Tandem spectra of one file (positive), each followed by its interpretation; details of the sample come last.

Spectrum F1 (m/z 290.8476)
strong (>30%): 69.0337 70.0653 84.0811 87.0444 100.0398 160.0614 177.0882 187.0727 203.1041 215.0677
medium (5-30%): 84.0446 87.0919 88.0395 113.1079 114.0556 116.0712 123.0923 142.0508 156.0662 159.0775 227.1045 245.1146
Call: Small ions: 88.0395 C3H6NO2+, 87.0919 C4H11N2+, 87.0444 C4H7O2+, 84.0811 C5H10N+, 84.0446 C4H6NO+, 70.0653 C4H8N+, 69.0337 C4H5O+. Possible markers: 84.0811 (lysine or pipecolate immonium), 70.0653 (proline immonium). Formula: undetermined. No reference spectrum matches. RT = 0.8 min

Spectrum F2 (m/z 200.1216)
strong (>30%): 60.0805 [C3H10N+ (C6H8N2S lost)] 83.0601 [C4H7N2+ (C5H11NS lost)] 126.0244 [C5H6N2S+•] 141.0480 [C6H9N2S+ (C3H9N lost)]
medium (5-30%): 56.0493 [C3H6N+ (C6H12N2S lost)] 68.0492 [C4H6N+ (C5H12N2S lost)] 84.0805 [C5H10N+ (C4H8N2S lost)] 110.0711 [C5H8N3+ (C4H10S lost)] 136.0755 154.0610 200.1216 [C9H18N3S+ (precursor)]
weak (<5%): 70.0649 [C4H8N+ (C5H10N2S lost)] 82.0648 84.0441 94.0283 99.0550 102.0547 108.0806 111.0745 122.0598 123.0675 152.0704
Call: Best ion formula, uncertain: C9H18N3S+. (p = 0.78). RT = 0.8 min

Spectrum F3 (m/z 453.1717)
strong (>30%): 128.0704 [C6H10NO2+] 369.1294 [C16H21N2O8+ (CH8O4 lost)]
medium (5-30%): 70.0648 [C4H8N+] 81.0333 [C5H5O+] 82.0653 [C5H8N+] 84.0805 [C5H10N+] 110.0598 [C6H8NO+] 114.0546 [C5H8NO2+] 160.0614 173.0923 [C7H13N2O3+] 174.0910 [C11H12NO+] 206.0812 [C11H12NO3+] 291.1208 321.1123 337.1397 [C16H21N2O6+ (CH8O6 lost)] 381.1314 399.1416
weak (<5%): 95.0487 [C6H7O+] 96.0444 [C5H6NO+] 162.0905 [C10H12NO+] 323.1277 347.0910
Call: Best ion formula, uncertain: C17H29N2O12+. (p = 0.51). RT = 1.1 min

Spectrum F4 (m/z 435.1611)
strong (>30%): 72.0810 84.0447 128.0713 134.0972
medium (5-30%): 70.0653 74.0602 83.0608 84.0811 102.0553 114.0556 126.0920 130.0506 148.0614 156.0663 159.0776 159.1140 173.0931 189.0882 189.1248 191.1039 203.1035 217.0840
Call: Small ions: 148.0614 C6H6N5+, 102.0553 C4H8NO2+, 84.0811 C5H10N+, 84.0447 C4H6NO+, 83.0608 C4H7N2+, 74.0602 C3H8NO+, 72.0810 C4H10N+, 70.0653 C4H8N+. Possible markers: 84.0811 (lysine or pipecolate immonium), 84.0447 (glutamate or glutamine fragment), 70.0653 (proline immonium). Formula: undetermined. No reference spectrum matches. RT = 1.1 min

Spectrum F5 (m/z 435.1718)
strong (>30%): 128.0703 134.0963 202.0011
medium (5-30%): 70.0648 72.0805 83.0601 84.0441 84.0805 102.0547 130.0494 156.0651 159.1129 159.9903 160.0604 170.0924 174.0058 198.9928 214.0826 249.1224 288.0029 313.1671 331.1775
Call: Small ions: 170.0924 C7H12N3O2+, 160.0604 C6H10NO4+, 159.1129 C7H15N2O2+, 156.0651 C7H10NO3+, 134.0963 C9H12N+, 130.0494 C5H8NO3+, 128.0703 C6H10NO2+, 102.0547 C4H8NO2+, 84.0805 C5H10N+, 84.0441 C4H6NO+, 83.0601 C4H7N2+, 72.0805 C4H10N+, 70.0648 C4H8N+. Possible markers: 84.0805 (lysine or pipecolate immonium), 84.0441 (glutamate or glutamine fragment), 70.0648 (proline immonium). Formula: undetermined. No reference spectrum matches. RT = 1.1 min

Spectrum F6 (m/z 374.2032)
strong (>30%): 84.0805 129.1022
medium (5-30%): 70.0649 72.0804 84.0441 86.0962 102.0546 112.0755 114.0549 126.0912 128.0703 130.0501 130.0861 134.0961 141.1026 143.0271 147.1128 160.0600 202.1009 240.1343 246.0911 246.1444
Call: Small ions: 160.0600 C6H10NO4+, 147.1128 C6H15N2O2+, 141.1026 C7H13N2O+, 134.0961 C9H12N+, 130.0861 C6H12NO2+, 130.0501 C5H8NO3+, 129.1022 C6H13N2O+, 128.0703 C6H10NO2+, 126.0912 C7H12NO+, 114.0549 C5H8NO2+, 112.0755 C6H10NO+, 102.0546 C4H8NO2+, 86.0962 C5H12N+, 84.0805 C5H10N+, 84.0441 C4H6NO+, 72.0804 C4H10N+, 70.0649 C4H8N+. Possible markers: 84.0805 (lysine or pipecolate immonium), 84.0441 (glutamate or glutamine fragment), 70.0649 (proline immonium). Candidate ion formulas, none certain: C15H28N5O6+ (score 0.10, explains 86%). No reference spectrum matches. RT = 1.1 min

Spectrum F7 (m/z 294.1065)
strong (>30%): 100.0391 [C4H6NO2+ (C7H11N2NaO3 lost)] 123.0527 [C4H8N2NaO+ (C7H9NO4 lost)] 161.0639 206.0902 [C8H13N3NaO2+ (C3H4O3 lost)] 207.0741 [C8H12N2NaO3+ (C3H5NO2 lost)] 294.1068 [C11H17N3NaO5+ (precursor)]
medium (5-30%): 84.0442 [C4H6NO+] 84.0805 [C5H10N+] 88.0392 [C3H6NO2+] 101.0425 114.0548 [C5H8NO2+ (C6H9N2NaO3 lost)] 115.0580 120.0805 [C8H10N+ (C3H7N2NaO5 lost)] 126.0549 [C6H8NO2+ (C5H9N2NaO3 lost)] 138.0548 [C7H8NO2+ (C4H9N2NaO3 lost)] 142.0499 [C6H8NO3+ (C5H9N2NaO2 lost)] 143.0537 160.0604 [C6H10NO4+ (C5H7N2NaO lost)] 194.0426 [C7H9NNaO4+ (C4H8N2O lost)] 230.1390 234.0855 [C9H13N3NaO3+ (C2H4O2 lost)] 252.0953 [C9H15N3NaO4+ (C2H2O lost)]
Call: Best ion formula, uncertain: C11H17N3NaO5+. Another ion of the same compound would help confirm this. (p = 0.86). RT = 1.2 min

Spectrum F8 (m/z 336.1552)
strong (>30%): 86.0597 [C4H8NO+] 120.0805 [C8H10N+] 134.0963 [C9H12N+] 217.0821 [C8H13N2O5+ (C8H9N lost)]
medium (5-30%): 68.0492 [C4H6N+] 69.0331 [C4H5O+] 70.0647 [C4H8N+] 84.0442 [C4H6NO+] 84.0804 [C5H10N+] 86.0962 [C5H12N+] 88.0395 [C3H6NO2+] 116.0703 [C5H10NO2+] 127.0497 [C5H7N2O2+] 129.0656 [C5H9N2O2+] 130.0497 [C5H8NO3+] 132.0654 [C5H10NO3+] 171.0762 [C7H11N2O3+ (C9H11NO2 lost)] 173.0556 [C6H9N2O4+ (C10H13NO lost)] 175.1191 184.0625 205.0968 [C11H13N2O2+ (C5H9NO3 lost)] 221.0956
Call: Ion C16H22N3O5+, likely [M+H]+ of C16H21N3O5; structure open. (p = 0.75). RT = 1.2 min

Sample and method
Source: Amycolatopsis japonicum
Instrument: Orbitrap ID-X
Preparation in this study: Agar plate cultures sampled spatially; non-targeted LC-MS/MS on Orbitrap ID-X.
Sample metadata: setting: agar plate
Study: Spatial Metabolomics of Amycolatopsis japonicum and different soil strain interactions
